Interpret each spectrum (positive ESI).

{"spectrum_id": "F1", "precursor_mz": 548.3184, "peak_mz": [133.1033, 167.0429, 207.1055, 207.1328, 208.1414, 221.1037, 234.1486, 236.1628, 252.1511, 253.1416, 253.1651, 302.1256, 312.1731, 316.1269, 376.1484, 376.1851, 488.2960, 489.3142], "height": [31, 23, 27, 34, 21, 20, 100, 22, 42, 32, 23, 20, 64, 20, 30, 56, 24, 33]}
Mass differences fit C2H4O2 to 488.2960. Eluted at 7.0 min.

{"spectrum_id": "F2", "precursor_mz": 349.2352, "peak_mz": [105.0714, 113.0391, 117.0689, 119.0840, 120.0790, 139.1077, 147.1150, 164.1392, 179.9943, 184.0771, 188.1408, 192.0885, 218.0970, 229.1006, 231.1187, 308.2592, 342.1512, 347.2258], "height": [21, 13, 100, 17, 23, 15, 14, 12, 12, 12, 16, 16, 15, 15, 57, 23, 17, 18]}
By mass alone: 113.0391 C9H5+. Eluted at 7.0 min.

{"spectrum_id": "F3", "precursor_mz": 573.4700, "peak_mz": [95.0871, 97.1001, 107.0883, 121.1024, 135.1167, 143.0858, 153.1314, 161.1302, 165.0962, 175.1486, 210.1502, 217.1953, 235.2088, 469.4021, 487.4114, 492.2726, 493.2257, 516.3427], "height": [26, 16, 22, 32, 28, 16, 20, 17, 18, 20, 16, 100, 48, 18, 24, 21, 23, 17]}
By mass alone: 143.0858 C11H11+, 135.1167 C10H15+, 97.1001 C7H13+. Eluted at 7.0 min.

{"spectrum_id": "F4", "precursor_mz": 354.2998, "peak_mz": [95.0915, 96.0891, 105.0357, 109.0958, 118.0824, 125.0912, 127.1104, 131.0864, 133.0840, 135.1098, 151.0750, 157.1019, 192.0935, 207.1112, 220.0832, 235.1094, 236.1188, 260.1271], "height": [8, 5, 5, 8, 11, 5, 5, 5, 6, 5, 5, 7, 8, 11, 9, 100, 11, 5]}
By mass alone: 131.0864 C10H11+. Eluted at 7.1 min.

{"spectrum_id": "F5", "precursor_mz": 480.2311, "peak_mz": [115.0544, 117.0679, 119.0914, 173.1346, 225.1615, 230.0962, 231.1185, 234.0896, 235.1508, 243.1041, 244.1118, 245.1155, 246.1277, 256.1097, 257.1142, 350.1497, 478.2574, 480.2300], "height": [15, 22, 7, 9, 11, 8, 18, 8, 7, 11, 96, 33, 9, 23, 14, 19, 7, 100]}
By mass alone: 115.0544 C9H7+. Eluted at 7.1 min.

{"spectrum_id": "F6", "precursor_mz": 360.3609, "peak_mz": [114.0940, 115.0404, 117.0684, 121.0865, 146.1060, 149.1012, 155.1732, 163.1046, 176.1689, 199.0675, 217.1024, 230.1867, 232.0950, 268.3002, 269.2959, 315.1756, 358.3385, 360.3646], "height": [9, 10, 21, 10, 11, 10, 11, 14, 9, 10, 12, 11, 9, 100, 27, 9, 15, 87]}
[M]+ of C25H46N; a weak lead is Cetalkonium, CCCCCCCCCCCCCCCC[N+](C)(C)Cc1ccccc1 or something close to it. Class: Benzene and substituted derivatives. Confidence 0.56. Eluted at 7.2 min.
Ranked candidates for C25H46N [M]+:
Cetalkonium, CCCCCCCCCCCCCCCC[N+](C)(C)Cc1ccccc1: 0.56
not listed: 0.44
Peak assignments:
360.3646 precursor
268.3002 C18H38N+
117.0684 C9H9+

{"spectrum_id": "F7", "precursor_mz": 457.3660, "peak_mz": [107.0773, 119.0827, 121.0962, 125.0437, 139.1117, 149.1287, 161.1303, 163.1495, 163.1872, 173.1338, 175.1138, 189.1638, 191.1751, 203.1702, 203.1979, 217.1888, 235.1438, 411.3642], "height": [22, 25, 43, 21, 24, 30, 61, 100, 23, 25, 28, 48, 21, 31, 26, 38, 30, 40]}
The ion is C30H49O3+. Much of the strong signal is not assigned to this ion. Eluted at 7.3 min.

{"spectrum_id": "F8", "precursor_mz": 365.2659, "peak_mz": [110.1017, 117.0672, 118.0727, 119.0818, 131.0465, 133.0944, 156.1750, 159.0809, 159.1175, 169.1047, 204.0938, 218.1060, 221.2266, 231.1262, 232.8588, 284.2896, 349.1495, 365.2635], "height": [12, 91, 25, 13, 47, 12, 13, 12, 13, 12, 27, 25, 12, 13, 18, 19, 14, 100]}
By mass alone: 159.1175 C12H15+, 156.1750 C10H22N+. Eluted at 7.3 min.

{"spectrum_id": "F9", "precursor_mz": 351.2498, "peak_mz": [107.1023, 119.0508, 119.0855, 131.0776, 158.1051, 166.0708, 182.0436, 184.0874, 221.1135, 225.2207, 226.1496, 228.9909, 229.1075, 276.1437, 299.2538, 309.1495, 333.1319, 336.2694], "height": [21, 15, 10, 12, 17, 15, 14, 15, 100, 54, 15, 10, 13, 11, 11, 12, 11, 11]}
By mass alone: 119.0855 C9H11+. Eluted at 7.3 min.

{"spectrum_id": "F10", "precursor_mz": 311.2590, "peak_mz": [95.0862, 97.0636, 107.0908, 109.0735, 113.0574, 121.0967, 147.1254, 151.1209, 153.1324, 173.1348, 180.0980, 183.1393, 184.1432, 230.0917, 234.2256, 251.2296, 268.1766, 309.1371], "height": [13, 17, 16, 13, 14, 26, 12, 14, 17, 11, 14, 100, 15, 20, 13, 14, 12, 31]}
Ion formula probably C19H35O3+. Much of the strong signal is not assigned to this ion. Eluted at 7.4 min.

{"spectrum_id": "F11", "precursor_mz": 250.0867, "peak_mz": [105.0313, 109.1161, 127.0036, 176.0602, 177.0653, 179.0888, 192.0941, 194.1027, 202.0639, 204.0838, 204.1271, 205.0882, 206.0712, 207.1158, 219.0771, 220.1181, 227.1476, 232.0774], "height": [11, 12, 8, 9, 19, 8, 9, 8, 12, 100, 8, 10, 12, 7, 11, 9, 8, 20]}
Likely formula C16H11NO2 ([M+H]+, ion C16H12NO2+). Eluted at 7.4 min.

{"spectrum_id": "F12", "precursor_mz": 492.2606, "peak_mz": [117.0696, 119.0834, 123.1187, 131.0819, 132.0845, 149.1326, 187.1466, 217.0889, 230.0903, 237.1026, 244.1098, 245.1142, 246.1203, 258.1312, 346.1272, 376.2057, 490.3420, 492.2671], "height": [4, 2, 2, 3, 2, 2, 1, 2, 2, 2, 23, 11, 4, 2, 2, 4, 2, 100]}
By mass alone: 149.1326 C11H17+, 117.0696 C9H9+. Eluted at 7.5 min.

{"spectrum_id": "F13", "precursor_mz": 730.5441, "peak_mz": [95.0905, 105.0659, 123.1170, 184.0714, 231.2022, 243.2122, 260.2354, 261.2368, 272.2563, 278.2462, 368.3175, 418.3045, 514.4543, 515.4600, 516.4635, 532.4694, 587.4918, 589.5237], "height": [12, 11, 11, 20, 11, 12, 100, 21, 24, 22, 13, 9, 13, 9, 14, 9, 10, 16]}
Ion formula probably C40H76NO10+. Confidence 0.59. Eluted at 7.7 min.
Peak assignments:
532.4694 C34H62NO3+
516.4635 C30H62NO5+
368.3175 C22H42NO3+
278.2462 C18H32NO+
272.2563 C16H34NO2+
260.2354 C18H30N+
243.2122 C18H27+
123.1170 C9H15+

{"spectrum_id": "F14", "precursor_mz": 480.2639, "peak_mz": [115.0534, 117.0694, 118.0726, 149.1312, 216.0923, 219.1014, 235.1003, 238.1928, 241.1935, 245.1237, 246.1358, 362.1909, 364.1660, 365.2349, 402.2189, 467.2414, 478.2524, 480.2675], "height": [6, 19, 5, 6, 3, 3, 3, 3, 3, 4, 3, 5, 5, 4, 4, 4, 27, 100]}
Mass differences fit C6H6 to 402.2189. By mass alone: 117.0694 C9H9+. Eluted at 7.8 min.

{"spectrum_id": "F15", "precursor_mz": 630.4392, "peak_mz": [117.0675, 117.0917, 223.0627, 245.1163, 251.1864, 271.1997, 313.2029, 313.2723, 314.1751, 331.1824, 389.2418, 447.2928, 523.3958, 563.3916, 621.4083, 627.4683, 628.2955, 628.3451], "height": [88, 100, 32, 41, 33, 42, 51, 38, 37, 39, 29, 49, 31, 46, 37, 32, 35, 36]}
By mass alone: 117.0917 C6H13O2+. Eluted at 7.9 min.

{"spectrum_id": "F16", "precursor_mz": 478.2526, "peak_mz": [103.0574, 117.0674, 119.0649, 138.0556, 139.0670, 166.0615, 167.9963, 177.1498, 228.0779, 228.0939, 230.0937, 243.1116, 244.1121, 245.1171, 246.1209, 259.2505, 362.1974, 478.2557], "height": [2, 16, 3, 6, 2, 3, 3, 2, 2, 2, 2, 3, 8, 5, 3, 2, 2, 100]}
By mass alone: 138.0556 C7H8NO2+. Eluted at 8.1 min.

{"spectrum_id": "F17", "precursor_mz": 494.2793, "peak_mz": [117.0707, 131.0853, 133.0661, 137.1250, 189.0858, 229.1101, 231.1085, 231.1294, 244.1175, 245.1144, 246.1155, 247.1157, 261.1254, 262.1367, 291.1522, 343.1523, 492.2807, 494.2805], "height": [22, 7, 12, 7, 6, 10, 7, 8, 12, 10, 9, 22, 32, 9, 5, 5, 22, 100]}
By mass alone: 131.0853 C10H11+, 117.0707 C9H9+. Eluted at 8.1 min.

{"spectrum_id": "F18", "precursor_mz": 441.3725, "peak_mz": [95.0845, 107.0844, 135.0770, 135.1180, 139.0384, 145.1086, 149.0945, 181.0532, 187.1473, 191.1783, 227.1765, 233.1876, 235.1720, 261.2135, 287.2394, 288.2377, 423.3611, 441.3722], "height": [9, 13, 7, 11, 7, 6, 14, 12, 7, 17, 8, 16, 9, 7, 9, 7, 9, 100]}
Likely formula C30H48O2 ([M+H]+, ion C30H49O2+). Eluted at 8.2 min.

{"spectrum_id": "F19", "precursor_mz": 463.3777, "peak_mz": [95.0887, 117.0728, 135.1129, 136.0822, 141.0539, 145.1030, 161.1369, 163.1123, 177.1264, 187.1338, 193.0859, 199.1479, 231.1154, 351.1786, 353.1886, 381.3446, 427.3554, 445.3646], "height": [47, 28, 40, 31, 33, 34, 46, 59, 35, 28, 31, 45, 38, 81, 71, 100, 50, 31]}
Ion formula probably C29H51O4+. Much of the strong signal is not assigned to this ion. Eluted at 8.2 min.

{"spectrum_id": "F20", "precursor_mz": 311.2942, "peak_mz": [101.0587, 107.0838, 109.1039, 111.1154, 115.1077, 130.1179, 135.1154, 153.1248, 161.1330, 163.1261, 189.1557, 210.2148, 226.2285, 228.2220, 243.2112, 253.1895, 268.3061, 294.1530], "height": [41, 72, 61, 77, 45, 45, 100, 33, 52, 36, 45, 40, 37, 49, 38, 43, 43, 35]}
Ion formula probably C20H39O2+. Much of the strong signal is not assigned to this ion. Eluted at 8.3 min.

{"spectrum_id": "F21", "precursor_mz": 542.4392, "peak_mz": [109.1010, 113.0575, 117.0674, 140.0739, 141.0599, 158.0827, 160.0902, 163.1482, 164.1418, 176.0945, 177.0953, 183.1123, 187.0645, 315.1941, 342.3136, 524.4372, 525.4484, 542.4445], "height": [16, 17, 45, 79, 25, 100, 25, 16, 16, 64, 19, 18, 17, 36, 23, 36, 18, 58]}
By mass alone: 163.1482 C12H19+, 109.1010 C8H13+. Eluted at 8.6 min.

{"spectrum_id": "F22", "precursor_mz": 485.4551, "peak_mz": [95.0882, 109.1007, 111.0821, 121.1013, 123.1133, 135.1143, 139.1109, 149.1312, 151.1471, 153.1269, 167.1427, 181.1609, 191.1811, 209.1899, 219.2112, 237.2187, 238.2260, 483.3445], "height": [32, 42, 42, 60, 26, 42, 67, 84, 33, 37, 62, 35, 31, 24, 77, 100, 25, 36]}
Ion formula probably C30H61O4+. Confidence 0.57. Eluted at 8.7 min.
Peak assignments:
237.2187 C16H29O+
219.2112 C16H27+
209.1899 C14H25O+
167.1427 C11H19O+
153.1269 C10H17O+
151.1471 C11H19+
149.1312 C11H17+
139.1109 C9H15O+
121.1013 C9H13+
109.1007 C8H13+

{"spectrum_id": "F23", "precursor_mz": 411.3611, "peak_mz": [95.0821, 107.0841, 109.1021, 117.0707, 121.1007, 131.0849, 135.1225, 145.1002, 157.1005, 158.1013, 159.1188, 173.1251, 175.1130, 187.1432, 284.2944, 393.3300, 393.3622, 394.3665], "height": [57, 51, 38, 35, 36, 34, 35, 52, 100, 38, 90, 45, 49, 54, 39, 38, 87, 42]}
Ion formula probably C29H47O+. Much of the strong signal is not assigned to this ion. Eluted at 8.7 min.

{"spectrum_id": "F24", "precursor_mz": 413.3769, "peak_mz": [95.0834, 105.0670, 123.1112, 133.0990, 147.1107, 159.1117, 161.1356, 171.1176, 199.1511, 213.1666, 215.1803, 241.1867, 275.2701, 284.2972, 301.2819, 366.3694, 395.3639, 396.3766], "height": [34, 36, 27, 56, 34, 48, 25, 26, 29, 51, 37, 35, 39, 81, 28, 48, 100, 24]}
The ion is C29H49O+. Much of the strong signal is not assigned to this ion. Eluted at 8.8 min.

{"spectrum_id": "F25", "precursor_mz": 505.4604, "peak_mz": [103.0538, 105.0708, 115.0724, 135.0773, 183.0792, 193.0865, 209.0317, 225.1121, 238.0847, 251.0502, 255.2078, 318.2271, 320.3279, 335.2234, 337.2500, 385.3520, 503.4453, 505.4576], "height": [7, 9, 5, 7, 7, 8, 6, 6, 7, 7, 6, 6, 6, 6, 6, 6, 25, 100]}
By mass alone: 105.0708 C8H9+, 103.0538 C8H7+. Eluted at 9.0 min.

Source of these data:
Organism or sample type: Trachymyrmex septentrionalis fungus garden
Mass spectrometer: maXis
Run details: material: fungus garden; extract: DCM:MeOH 2:1; method: C18 UHPLC, maXis Q-TOF ESI
Study: 20180213 NSF FGA metadata MassIVE
Keywords: Fungus-growing Ants, Trachymyrmex septentrionalis
Repository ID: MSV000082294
